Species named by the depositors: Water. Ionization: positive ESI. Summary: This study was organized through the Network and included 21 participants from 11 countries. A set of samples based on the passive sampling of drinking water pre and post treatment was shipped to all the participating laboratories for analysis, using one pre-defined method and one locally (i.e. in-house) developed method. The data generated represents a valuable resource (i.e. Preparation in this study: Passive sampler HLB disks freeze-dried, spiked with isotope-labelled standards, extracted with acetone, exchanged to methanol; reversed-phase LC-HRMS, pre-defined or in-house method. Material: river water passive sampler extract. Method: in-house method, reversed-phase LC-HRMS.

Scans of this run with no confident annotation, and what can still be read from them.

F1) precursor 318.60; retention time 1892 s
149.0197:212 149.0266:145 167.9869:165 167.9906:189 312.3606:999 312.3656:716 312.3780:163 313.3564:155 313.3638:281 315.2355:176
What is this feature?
Unknown.

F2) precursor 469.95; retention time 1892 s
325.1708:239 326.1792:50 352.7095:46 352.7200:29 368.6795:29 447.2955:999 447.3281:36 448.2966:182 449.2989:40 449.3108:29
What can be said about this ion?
Reads as inorganic or metal-containing ion. This scan alone may not settle the call. Confidence 0.78.

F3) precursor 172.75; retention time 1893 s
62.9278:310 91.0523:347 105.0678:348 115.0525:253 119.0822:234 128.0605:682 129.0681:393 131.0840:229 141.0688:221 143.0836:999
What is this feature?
Not annotated.

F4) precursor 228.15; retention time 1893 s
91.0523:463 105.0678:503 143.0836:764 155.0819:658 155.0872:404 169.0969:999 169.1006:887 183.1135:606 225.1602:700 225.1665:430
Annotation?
No confident match or formula.

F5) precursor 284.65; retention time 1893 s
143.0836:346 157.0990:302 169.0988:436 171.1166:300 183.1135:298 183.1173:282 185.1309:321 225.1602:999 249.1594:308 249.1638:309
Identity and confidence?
Reads as inorganic or metal-containing ion. This scan alone may not settle the call. Confidence 0.78.

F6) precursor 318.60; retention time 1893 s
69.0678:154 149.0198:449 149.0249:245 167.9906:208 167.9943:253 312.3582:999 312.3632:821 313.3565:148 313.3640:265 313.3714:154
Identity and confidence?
No confident match or formula.

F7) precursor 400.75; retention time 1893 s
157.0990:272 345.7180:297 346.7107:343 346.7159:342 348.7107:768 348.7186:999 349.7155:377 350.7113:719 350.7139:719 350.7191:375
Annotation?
Reads as inorganic or metal-containing ion. This scan alone may not settle the call. Confidence 0.78.

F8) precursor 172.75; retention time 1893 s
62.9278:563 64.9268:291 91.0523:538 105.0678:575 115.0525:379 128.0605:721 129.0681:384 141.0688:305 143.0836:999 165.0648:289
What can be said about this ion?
Unassigned.

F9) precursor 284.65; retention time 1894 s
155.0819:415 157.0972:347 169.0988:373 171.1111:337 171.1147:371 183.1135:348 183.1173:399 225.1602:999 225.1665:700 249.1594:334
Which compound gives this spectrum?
Reads as inorganic or metal-containing ion. This scan alone may not settle the call. Confidence 0.78.

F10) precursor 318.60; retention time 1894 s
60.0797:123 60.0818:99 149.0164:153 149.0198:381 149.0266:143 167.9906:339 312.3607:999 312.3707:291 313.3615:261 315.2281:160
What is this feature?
Unassigned.

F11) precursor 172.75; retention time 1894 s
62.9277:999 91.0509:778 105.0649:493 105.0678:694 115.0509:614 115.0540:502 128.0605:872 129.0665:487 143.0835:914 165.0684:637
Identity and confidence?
No confident match or formula.

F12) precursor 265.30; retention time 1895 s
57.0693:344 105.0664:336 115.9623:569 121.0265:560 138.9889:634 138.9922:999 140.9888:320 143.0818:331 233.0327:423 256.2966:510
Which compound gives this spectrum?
No annotation.

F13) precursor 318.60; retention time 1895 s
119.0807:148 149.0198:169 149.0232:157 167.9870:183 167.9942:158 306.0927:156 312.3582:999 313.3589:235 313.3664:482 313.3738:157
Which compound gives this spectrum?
Unassigned.

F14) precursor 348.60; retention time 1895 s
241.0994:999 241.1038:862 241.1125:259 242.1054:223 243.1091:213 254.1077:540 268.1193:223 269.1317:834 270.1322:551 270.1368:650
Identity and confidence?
No annotation.

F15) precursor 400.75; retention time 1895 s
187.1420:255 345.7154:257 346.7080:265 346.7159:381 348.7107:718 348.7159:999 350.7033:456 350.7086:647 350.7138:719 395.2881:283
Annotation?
Reads as inorganic or metal-containing ion. This scan alone may not settle the call. Confidence 0.78.

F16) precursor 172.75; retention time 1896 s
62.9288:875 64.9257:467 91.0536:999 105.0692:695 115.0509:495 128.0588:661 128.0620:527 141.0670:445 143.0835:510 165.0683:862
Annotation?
Unassigned.

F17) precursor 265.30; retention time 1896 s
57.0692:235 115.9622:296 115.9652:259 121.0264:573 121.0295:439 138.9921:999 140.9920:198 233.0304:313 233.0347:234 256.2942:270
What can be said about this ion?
Not annotated.

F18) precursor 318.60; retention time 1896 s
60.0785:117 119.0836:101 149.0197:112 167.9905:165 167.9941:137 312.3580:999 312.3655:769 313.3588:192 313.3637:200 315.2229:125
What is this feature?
No annotation.

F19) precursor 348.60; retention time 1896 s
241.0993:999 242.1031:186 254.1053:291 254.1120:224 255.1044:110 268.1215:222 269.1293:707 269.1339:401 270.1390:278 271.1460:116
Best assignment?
No annotation.

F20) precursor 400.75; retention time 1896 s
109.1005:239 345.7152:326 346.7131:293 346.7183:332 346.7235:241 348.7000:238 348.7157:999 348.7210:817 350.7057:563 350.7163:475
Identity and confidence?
Reads as inorganic or metal-containing ion. This scan alone may not settle the call. Confidence 0.78.

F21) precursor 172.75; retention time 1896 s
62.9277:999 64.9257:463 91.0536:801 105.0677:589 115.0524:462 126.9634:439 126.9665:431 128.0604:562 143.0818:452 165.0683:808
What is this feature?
Not annotated.

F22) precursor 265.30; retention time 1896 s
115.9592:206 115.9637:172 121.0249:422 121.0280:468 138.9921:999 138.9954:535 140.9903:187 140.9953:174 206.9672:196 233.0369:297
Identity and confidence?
No confident match or formula.

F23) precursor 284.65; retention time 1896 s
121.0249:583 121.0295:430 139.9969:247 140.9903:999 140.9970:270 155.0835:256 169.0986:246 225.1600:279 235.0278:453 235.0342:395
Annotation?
Reads as inorganic or metal-containing ion. This scan alone may not settle the call. Confidence 0.78.

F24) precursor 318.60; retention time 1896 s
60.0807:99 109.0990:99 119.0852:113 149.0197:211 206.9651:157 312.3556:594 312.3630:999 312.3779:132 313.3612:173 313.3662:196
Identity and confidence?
By mass alone: 60.0807 C3H10N+.

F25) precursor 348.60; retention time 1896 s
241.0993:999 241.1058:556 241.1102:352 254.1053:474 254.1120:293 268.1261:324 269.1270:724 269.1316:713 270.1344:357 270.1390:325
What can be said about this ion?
No confident match or formula.

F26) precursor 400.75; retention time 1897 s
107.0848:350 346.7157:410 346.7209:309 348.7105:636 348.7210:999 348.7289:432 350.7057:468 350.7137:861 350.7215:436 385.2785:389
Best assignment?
Reads as inorganic or metal-containing ion. This scan alone may not settle the call. Confidence 0.78.

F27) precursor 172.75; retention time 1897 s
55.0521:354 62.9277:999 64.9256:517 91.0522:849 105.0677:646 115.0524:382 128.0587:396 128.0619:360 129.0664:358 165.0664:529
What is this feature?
No confident match or formula.

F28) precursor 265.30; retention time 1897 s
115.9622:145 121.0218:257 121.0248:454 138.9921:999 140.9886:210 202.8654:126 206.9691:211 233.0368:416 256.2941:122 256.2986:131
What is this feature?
Unassigned.

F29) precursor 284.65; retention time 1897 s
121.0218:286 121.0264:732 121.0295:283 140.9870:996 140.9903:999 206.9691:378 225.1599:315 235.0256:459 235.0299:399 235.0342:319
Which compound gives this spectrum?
Reads as inorganic or metal-containing ion. This scan alone may not settle the call. Confidence 0.78.

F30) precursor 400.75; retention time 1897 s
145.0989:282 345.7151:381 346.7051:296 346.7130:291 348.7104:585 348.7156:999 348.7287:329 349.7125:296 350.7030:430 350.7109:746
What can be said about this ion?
Reads as inorganic or metal-containing ion. This scan alone may not settle the call. Confidence 0.78.

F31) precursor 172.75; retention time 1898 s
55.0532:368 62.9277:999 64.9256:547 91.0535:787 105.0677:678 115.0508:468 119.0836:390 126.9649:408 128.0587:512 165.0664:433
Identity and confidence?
No confident match or formula.

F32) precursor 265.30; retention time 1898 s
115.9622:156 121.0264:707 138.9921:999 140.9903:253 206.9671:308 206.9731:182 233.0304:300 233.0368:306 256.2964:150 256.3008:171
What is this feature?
No confident match or formula.

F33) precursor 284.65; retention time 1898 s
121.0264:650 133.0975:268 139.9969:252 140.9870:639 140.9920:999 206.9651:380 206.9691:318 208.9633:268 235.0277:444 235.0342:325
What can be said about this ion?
Reads as inorganic or metal-containing ion. This scan alone may not settle the call. Confidence 0.78.

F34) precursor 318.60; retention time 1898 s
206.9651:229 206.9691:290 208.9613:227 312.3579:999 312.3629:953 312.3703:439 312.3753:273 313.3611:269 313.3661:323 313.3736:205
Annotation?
Unassigned.
